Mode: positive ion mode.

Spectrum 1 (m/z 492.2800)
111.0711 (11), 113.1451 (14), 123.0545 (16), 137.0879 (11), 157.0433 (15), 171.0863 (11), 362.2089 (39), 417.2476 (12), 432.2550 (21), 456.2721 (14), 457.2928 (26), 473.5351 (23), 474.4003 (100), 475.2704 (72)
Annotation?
Composition C23H42NO10+; not identified further. This scan alone may not settle the call. Retention 289 s.

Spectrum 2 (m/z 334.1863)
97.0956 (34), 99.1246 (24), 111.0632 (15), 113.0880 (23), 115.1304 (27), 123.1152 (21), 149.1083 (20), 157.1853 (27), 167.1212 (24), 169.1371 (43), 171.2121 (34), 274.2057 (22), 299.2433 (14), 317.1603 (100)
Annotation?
Composition C15H28NO7+; not identified further. This scan alone may not settle the call. Retention 326 s.

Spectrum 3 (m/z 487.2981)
263.0463 (1), 319.1097 (19, C17H20O4P+), 375.1723 (100, C21H28O4P+), 431.2351 (15, C25H36O4P+)
Annotation?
[M+H]+ of C29H43O4P; best candidate, uncertain: CC(C)(C)c1cc2c(c(C(C)(C)C)c1)OP(=O)(O)Oc1c(cc(C(C)(C)C)cc1C(C)(C)C)C2. Confidence 0.54. Retention 362 s.
Possible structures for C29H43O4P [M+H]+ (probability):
  CC(C)(C)c1cc2c(c(C(C)(C)C)c1)OP(=O)(O)Oc1c(cc(C(C)(C)C)cc1C(C)(C)C)C2: 0.54
  CC(C)(C)c1ccc2c(C(C)(C)C)c1Cc1c(C(C)(C)C)ccc(c1C(C)(C)C)OP(=O)(O)O2: 0.04
  COP1(=O)Oc2c(cc(C(C)(C)C)cc2C(C)(C)C)-c2cc(C(C)(C)C)cc(C(C)(C)C)c2O1: 0.04
  CC(C)(C)c1cc2c(c(C(C)(C)C)c1)Cc1c(cc(C(C)(C)C)cc1C(C)(C)C)OP(=O)(O)O2: 0.04
  none of these: 0.34

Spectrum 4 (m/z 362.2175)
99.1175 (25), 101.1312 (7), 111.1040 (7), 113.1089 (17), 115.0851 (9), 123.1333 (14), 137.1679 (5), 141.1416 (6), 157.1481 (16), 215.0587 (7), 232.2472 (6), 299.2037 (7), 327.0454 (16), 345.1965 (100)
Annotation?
Composition C17H32NO7+; not identified further. This scan alone may not settle the call. Retention 327 s.

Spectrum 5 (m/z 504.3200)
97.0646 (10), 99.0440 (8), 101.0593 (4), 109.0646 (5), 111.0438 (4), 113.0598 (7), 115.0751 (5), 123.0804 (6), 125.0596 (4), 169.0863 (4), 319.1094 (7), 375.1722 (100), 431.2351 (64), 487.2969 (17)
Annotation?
Ranked ion formulas (unconfirmed): C31H42N3O3+, score 0.25. Small ions: 123.0804 C8H11O+, 113.0598 C6H9O2+, 99.0440 C5H7O2+. Retention 317 s.

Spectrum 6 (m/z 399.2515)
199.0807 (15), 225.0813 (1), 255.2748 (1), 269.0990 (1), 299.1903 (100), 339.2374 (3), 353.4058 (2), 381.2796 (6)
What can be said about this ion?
Composition C18H40O7P+; not identified further. This scan alone may not settle the call. Much of the strong signal is not assigned to this ion. Retention 379 s.

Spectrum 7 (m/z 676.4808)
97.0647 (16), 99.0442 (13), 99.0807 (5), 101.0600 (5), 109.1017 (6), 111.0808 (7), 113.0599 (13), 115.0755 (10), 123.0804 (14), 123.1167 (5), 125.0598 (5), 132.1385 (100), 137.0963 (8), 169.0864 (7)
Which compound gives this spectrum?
Ranked ion formulas (unconfirmed): C39H66NO8+, score 0.17. Small ions: 169.0864 C9H13O3+, 137.0963 C9H13O+, 132.1385 C7H18NO+, 125.0598 C7H9O2+, 123.1167 C9H15+, 123.0804 C8H11O+, 115.0755 C6H11O2+, 113.0599 C6H9O2+, 111.0808 C7H11O+, 109.1017 C8H13+, 101.0600 C5H9O2+, 99.0807 C6H11O+, 99.0442 C5H7O2+, 97.0647 C6H9O+. Retention 333 s.

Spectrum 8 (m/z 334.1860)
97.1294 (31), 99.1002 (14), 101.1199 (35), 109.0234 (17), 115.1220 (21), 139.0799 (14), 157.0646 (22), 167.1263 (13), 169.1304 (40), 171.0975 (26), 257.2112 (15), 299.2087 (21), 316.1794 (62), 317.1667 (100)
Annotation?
Ion formula probably C15H28NO7+. This scan alone may not settle the call. Retention 347 s.

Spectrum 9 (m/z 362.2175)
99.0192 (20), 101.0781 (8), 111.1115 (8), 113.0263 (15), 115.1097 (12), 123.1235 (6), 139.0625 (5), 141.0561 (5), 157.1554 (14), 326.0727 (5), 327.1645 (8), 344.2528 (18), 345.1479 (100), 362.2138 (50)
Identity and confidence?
Composition C17H32NO7+; not identified further. This scan alone may not settle the call. Much of the strong signal is not assigned to this ion. Retention 284 s.

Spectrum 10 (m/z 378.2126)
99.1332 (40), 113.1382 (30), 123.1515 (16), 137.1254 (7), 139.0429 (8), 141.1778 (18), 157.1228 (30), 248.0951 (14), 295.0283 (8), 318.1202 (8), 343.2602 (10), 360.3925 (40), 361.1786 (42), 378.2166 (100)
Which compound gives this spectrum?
Small ions: 157.1228 C9H17O2+. Retention 282 s.

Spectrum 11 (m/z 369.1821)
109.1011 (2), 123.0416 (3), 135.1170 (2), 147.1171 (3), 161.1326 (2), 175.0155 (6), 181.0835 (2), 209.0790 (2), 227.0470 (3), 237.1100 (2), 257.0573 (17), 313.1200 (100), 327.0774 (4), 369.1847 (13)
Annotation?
Ion formula probably C21H25N2O4+. This scan alone may not settle the call. Retention 298 s.

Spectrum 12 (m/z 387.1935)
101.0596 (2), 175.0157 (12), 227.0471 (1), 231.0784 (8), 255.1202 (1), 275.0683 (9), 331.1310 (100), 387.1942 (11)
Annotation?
Ranked ion formulas (unconfirmed): C19H32O6P+, score 0.44. Mass differences fit C4H8 to 331.1310. Retention 271 s.

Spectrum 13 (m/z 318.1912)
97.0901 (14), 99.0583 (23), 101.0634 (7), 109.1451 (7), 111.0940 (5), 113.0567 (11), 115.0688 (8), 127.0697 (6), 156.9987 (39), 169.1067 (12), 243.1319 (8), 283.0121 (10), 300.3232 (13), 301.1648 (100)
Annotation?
Ion formula probably C15H28NO6+. This scan alone may not settle the call. Retention 306 s.

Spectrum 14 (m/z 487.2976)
263.0460 (1), 319.1097 (18, C17H20O4P+), 375.1724 (100, C21H28O4P+), 431.2356 (15, C25H36O4P+)
What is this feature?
[M+H]+ of C29H43O4P; best candidate, uncertain: CC(C)(C)c1cc2c(c(C(C)(C)C)c1)OP(=O)(O)Oc1c(cc(C(C)(C)C)cc1C(C)(C)C)C2. Confidence 0.54. Retention 312 s.
Possible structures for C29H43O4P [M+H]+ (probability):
  CC(C)(C)c1cc2c(c(C(C)(C)C)c1)OP(=O)(O)Oc1c(cc(C(C)(C)C)cc1C(C)(C)C)C2: 0.54
  CC(C)(C)c1ccc2c(C(C)(C)C)c1Cc1c(C(C)(C)C)ccc(c1C(C)(C)C)OP(=O)(O)O2: 0.04
  COP1(=O)Oc2c(cc(C(C)(C)C)cc2C(C)(C)C)-c2cc(C(C)(C)C)cc(C(C)(C)C)c2O1: 0.04
  CC(C)(C)c1cc2c(c(C(C)(C)C)c1)Cc1c(cc(C(C)(C)C)cc1C(C)(C)C)OP(=O)(O)O2: 0.04
  none of these: 0.34

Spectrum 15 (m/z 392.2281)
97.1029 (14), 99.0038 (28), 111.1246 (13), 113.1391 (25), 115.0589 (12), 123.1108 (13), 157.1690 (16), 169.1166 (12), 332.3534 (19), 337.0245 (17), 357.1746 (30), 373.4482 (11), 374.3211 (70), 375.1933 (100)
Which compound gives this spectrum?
Ion formula probably C18H34NO8+. This scan alone may not settle the call. Retention 289 s.

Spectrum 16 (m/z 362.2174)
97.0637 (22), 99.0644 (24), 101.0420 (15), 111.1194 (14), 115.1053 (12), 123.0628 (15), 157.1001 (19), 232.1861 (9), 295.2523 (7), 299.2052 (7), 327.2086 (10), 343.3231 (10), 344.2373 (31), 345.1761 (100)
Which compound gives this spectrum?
Composition C17H32NO7+; not identified further. This scan alone may not settle the call. Retention 356 s.

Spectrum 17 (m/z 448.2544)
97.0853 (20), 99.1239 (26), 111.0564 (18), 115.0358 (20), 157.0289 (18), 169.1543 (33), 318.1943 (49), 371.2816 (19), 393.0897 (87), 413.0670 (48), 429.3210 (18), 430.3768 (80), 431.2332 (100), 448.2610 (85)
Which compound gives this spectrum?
No confident match or formula. Retention 307 s.

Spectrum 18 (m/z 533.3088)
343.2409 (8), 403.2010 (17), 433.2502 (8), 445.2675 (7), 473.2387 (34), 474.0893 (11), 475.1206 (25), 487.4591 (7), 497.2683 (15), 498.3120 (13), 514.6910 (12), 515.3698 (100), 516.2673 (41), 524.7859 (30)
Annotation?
Ion formula probably C30H45O8+. This scan alone may not settle the call. Retention 383 s.

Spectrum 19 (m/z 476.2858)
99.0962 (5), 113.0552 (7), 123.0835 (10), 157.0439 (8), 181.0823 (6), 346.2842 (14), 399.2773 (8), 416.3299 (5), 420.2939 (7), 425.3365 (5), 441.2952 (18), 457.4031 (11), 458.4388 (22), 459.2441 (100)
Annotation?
Ion formula probably C23H42NO9+. This scan alone may not settle the call. Retention 303 s.

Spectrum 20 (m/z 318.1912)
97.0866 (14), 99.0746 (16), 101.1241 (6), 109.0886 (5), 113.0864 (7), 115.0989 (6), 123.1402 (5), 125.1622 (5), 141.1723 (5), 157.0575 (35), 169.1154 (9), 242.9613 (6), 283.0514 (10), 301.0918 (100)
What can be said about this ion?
Composition C15H28NO6+; not identified further. This scan alone may not settle the call. Much of the strong signal is not assigned to this ion. Retention 265 s.

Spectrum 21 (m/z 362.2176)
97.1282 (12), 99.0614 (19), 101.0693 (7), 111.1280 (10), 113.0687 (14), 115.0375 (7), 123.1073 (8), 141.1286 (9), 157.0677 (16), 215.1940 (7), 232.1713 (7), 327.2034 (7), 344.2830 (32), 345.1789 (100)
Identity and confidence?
Composition C17H32NO7+; not identified further. This scan alone may not settle the call. Retention 305 s.

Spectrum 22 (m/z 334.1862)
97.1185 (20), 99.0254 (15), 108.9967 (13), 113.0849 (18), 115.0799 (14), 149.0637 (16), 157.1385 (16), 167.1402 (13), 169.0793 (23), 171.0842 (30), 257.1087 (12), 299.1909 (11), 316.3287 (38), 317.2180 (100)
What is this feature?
Composition C15H28NO7+; not identified further. This scan alone may not settle the call. Much of the strong signal is not assigned to this ion. Retention 285 s.

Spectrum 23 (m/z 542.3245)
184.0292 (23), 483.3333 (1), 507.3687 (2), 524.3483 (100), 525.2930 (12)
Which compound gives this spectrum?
Ion formula probably C28H49NO7P+. This scan alone may not settle the call. Much of the strong signal is not assigned to this ion. Retention 369 s.

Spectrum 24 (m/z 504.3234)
97.0648 (8, C6H9O+), 99.0441 (7), 101.0596 (3), 109.0649 (3), 111.0805 (5, C7H11O+), 113.0597 (9), 115.0751 (4), 123.0808 (4), 125.0602 (3), 169.0864 (3), 319.1109 (6, C17H20O4P+), 375.1725 (100, C21H28O4P+), 431.2357 (59, C25H36O4P+), 487.2980 (19, C29H44O4P+)
Best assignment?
Ion formula probably C29H47NO4P+. Confidence 0.59. Retention 357 s.
Possible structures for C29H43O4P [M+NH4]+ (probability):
  CC(C)(C)c1cc2c(c(C(C)(C)C)c1)OP(=O)(O)Oc1c(cc(C(C)(C)C)cc1C(C)(C)C)C2: 0.47
  none of these: 0.53

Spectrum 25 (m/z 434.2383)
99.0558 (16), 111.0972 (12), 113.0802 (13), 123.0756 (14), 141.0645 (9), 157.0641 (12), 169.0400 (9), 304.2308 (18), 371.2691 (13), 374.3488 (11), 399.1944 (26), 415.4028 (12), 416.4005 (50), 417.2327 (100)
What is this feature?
Ion formula probably C20H36NO9+. This scan alone may not settle the call. Retention 311 s.

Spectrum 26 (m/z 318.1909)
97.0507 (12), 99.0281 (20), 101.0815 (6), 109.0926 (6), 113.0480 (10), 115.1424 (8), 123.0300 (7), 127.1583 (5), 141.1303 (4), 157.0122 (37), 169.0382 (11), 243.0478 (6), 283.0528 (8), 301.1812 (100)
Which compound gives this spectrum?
Composition C15H28NO6+; not identified further. This scan alone may not settle the call. Retention 286 s.

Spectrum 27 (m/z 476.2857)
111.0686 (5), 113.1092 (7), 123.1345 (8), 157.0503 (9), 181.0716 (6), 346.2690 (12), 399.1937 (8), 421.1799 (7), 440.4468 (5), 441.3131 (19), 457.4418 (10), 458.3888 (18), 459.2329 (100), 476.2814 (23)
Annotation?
Ion formula probably C23H42NO9+. This scan alone may not settle the call. Much of the strong signal is not assigned to this ion. Retention 282 s.

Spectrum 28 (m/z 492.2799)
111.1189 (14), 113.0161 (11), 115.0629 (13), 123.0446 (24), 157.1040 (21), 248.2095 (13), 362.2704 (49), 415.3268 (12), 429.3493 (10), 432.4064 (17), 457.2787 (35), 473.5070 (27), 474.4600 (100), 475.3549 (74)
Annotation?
Composition C23H42NO10+; not identified further. This scan alone may not settle the call. Retention 320 s.

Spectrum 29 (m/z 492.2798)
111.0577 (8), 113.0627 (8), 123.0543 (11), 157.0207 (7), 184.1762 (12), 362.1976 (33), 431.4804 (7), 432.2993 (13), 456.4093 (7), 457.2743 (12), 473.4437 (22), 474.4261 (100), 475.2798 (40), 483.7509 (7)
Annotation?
Composition C23H42NO10+; not identified further. This scan alone may not settle the call. Retention 340 s.

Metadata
Instrument: LTQ Velos ETD
Study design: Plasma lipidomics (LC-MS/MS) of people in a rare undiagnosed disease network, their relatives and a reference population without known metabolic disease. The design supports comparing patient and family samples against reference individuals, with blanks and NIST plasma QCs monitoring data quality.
Method: LC-MS/MS lipidomics positive mode
Run type: pooled QC
Data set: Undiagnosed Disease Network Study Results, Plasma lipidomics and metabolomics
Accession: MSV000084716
